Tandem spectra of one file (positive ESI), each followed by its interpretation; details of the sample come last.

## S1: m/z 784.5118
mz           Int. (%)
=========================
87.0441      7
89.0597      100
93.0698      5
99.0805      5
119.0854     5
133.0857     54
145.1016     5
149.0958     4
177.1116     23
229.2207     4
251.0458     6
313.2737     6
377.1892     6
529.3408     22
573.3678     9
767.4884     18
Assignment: By mass alone: 119.0854 C9H11+, 99.0805 C6H11O+, 93.0698 C7H9+, 89.0597 C4H9O2+, 87.0441 C4H7O2+. Observed at 12.1 min.

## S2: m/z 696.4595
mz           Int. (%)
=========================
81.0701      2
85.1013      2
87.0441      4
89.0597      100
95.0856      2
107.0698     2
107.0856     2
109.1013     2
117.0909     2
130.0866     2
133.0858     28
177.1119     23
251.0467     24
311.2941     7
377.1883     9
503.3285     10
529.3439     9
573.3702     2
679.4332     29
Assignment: Mass differences fit NH3 to 679.4332. Tentative formulas, best first: C38H67NO8P+ (score 0.89, explains 92%). If C38H67NO8P+: main product ions: 679.4332 C38H64O8P+, 503.3285 C30H48O4P+, 377.1883 C21H30O4P+, 311.2941 C20H39O2+, 251.0467 C12H12O4P+, 87.0441 C4H7O2+. Observed at 12.1 min.

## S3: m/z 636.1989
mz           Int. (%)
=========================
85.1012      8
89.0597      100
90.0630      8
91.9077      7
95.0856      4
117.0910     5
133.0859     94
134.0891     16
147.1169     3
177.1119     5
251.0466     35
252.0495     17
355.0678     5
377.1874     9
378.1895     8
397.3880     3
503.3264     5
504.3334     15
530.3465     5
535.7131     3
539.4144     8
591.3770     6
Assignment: By mass alone: 117.0910 C6H13O2+, 89.0597 C4H9O2+, 85.1012 C6H13+. Observed at 12.1 min.

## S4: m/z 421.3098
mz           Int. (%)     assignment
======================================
81.0700      4            C6H9+
83.0856      11           C6H11+
93.0699      5            C7H9+
95.0854      10           C7H11+
97.1010      4            C7H13+
105.0700     4            C8H9+
107.0852     6            C8H11+
109.1014     5            C8H13+
111.0804     10           C7H11O+
121.1008     6
125.1315     4            C9H17+
128.8422     4
194.1357     3
209.1328     4            C16H17+
211.1468     4
245.1373     4
263.1433     4            C19H19O+
265.1585     6            C19H21O+
323.2382     5
385.3461     4
389.2852     6
421.3084     100          C29H41O2+ (precursor)
Assignment: Ion formula probably C29H41O2+. This scan alone may not settle the call. Observed at 12.1 min.

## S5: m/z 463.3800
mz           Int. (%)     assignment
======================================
81.0700      14           C6H9+
83.0856      19           C6H11+
85.1012      20           C6H13+
95.0853      16           C7H11+
97.1011      16           C7H13+
109.0648     16           C7H9O+
109.1014     11           C8H13+
111.1171     13           C8H15+
123.0805     12           C8H11O+
123.1167     8            C9H15+
125.0596     13           C7H9O2+
127.0752     69           C7H11O2+
139.0752     100          C8H11O2+
151.0748     8            C9H11O2+
167.0702     10           C9H11O3+
177.0908     21           C11H13O2+
301.2887     8            C22H37+
319.2988     16           C22H39O+
347.3308     43           C24H43O+
417.3722     32           C28H49O2+ loss of CH2O2
445.3664     72           C29H49O3+ loss of H2O
463.3777     71           C29H51O4+ (precursor)
Assignment: Likely formula C29H50O4 ([M+H]+, ion C29H51O4+). Observed at 12.2 min.
Ranked candidates for C29H50O4 [M+H]+: 15% Alpha-Tocospiro A, CC(=O)C1(O)C(C)=C(C)C(=O)C12CCC(C)(CCCC(C)CCCC(C)CCCC(C)C)O2 | 9% CC(=O)C12OC(C)(CCCC(C)CCCC(C)CCCC(C)C)CCC1(O)C(=O)C(C)=C2C | 5% CC1=C(CCC(C)(O)CCCC(C)CCCC(C)CCCC(C)C)C(=O)C2(C)OC2(C)C1=O | 4% CC1=C(C)C(=O)C2(C)OC(C)(CCCC(C)CCCC(C)CCCC(C)C)CCC2(O)C1=O | 4% CC1=C(C)C(=O)C2(CCC(C)(O)CCCC(C)CCCC(C)CCCC(C)C)OC2(C)C1=O | 63% none of these

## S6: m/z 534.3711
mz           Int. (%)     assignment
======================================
85.1013      8            C6H13+
189.0314     4
265.0624     100          C13H14O4P+
391.2030     69           C22H32O4P+
517.3438     92           C31H50O4P+ loss of NH3
Assignment: Ion formula probably C31H53NO4P+. Likely class: Organic phosphoric acids and derivatives. Observed at 12.8 min.

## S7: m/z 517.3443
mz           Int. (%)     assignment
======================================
85.1011      11           C6H13+
91.0539      2
189.0308     4            C7H10O4P+
265.0623     100          C13H14O4P+
391.2032     49           C22H32O4P+
517.3441     32           C31H50O4P+ (precursor)
Assignment: Ion formula probably C31H50O4P+. Likely class: Organic phosphoric acids and derivatives. Observed at 12.8 min.

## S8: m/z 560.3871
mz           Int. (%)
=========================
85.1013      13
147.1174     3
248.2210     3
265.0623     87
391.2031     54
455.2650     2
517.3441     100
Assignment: Tentative formulas, best first: C33H55NO4P+ (score 0.82, explains 88%). If right, neutral C33H54NO4P, [M+H]+. If C33H55NO4P+: main product ions: 517.3441 C31H50O4P+, 391.2031 C22H32O4P+, 265.0623 C13H14O4P+, 85.1013 C6H13+. Observed at 12.9 min.

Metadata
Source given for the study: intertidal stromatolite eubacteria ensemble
MS platform: Q Exactive
Sample metadata: setting: stromatolite barrage pool; material: pool water (dissolved organic matter); method: C18 reverse phase, positive ESI, Q Exactive; site: S8
Dataset: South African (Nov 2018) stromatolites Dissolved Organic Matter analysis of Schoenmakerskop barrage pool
